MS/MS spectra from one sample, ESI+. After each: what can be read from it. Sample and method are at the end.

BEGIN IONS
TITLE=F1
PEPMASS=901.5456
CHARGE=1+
69.0704 5 C5H9+
474.2044 4
499.2116 11
517.2235 28
529.2203 8 C32H33O7+
535.2323 9
545.2175 25 C33H29N4O4+
562.2194 4
563.2266 6 C33H31N4O5+
573.2141 7 C34H29N4O5+
605.2387 36 C35H33N4O6+
622.2394 13
623.2482 100 C35H35N4O7+
873.5538 6 C54H73N4O6+ (CO lost)
901.5577 4 precursor
END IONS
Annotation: Ion formula probably C55H73N4O7+. Elutes at 594 s.
Ranked candidates for C55H72N4O7 [M+H]+: C=Cc1c(C)c2cc3nc(c4c5[nH]c(cc6nc(cc1[nH]2)C(C=O)=C6CC)c(C)c5C(=O)C4(O)C(=O)OC)C(CCC(=O)OCC=C(C)CCCC(C)CCCC(C)CCCC(C)C)C3C: 43%; not listed: 57%

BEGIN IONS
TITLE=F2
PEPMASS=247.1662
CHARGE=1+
59.0610 6 C2H7N2+
85.0764 11 C4H9N2+
110.0714 8 C5H8N3+
111.0916 6 C6H11N2+
112.0870 8 C5H10N3+
124.0868 100 C6H10N3+
136.0867 8 C7H10N3+
137.0820 4 C6H9N4+
138.1023 7 C7H12N3+
148.0865 6 C8H10N3+ (C4H9N3 lost)
151.0976 4 C7H11N4+ (C5H8N2 lost)
163.0973 10 C8H11N4+ (C4H8N2 lost)
164.1177 4 C9H14N3+ (C3H5N3 lost)
165.1134 5 C8H13N4+ (C4H6N2 lost)
189.1131 8 C10H13N4+ (C2H6N2 lost)
204.1243 9 C10H14N5+ (C2H5N lost)
205.1221 4
247.1662 53 precursor
END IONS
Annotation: Ion formula probably C12H19N6+. The call may need more than this one scan. Elutes at 604 s.

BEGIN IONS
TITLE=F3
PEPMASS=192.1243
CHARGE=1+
56.0502 9 C3H6N+
59.0610 61 C2H7N2+
60.0563 36
67.0296 25 C3H3N2+
68.0500 23 C4H6N+
69.0453 10 C3H5N2+
81.0452 6 C4H5N2+
82.0656 6 C5H8N+
83.0608 19 C4H7N2+
93.0450 14 C5H5N2+ (C4H9N3 lost)
107.0605 10 C6H7N2+ (C3H7N3 lost)
108.0558 59 C5H6N3+ (C4H8N2 lost)
109.0762 17 C6H9N2+ (C3H5N3 lost)
110.0714 60 C5H8N3+ (C4H6N2 lost)
111.0793 22
112.0871 18 C5H10N3+ (C4H4N2 lost)
122.0712 6 C6H8N3+ (C3H6N2 lost)
124.0869 10 C6H10N3+ (C3H4N2 lost)
125.0821 74 C5H9N4+ (C4H5N lost)
126.0662 74
133.0759 100 C8H9N2+ (CH5N3 lost)
134.0711 17 C7H8N3+ (C2H6N2 lost)
135.0790 7
149.0820 34 C7H9N4+ (C2H5N lost)
150.1023 17 C8H12N3+ (CH2N2 lost)
151.0975 29 C7H11N4+ (C2H3N lost)
175.0975 10 C9H11N4+ (NH3 lost)
192.1242 25 precursor
END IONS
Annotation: Ion C9H14N5+, likely [M+H]+ of C9H13N5; structure open. Elutes at 662 s.

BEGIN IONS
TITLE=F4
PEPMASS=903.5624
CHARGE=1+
405.2065 16
419.2238 10
420.2320 9 C30H30NO+
421.2371 17
433.2411 10
434.2451 7 C26H32N3O3+
451.2117 27
465.2273 36
466.2367 9
477.2755 7 C29H37N2O4+
478.2379 8 C32H32NO3+
488.2184 13 C28H30N3O5+
491.1993 7
493.2601 24
503.2434 76
521.2545 30
523.2324 14
537.2491 58 C32H33N4O4+
538.2568 49
547.2332 17 C33H31N4O4+
565.2435 41 C33H33N4O5+
566.2472 8
581.2757 9 C34H37N4O5+
607.2554 15 C35H35N4O6+
624.2542 11
625.2640 100 C35H37N4O7+
885.5496 30 C55H73N4O6+ (H2O lost)
903.5617 55 precursor
END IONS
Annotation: [M+H]+ of C55H74N4O7; a weak lead is C=Cc1c(C)c2cc3nc(c4c5nc(cc6[nH]c(cc1[nH]2)c(C)c6CC)C(C)=C5C(=O)OC4(O)C(=O)OC)C(CCC(=O)OCC=C(C)CCCC(C)CCCC(C)CCCC(C)C)C3C or something close to it. Elutes at 679 s.
Ranked candidates for C55H74N4O7 [M+H]+: C=Cc1c(C)c2cc3nc(c4c5nc(cc6[nH]c(cc1[nH]2)c(C)c6CC)C(C)=C5C(=O)OC4(O)C(=O)OC)C(CCC(=O)OCC=C(C)CCCC(C)CCCC(C)CCCC(C)C)C3C: 58%; not listed: 42%

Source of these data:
Instrument: Q Exactive Plus
Material: backyard soil
Setting: city: Oklahoma City
Method: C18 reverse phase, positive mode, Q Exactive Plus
State: OK
Extract: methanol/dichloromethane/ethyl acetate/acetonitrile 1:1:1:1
Title: Universtiy of Oklahoma USA soils 2019
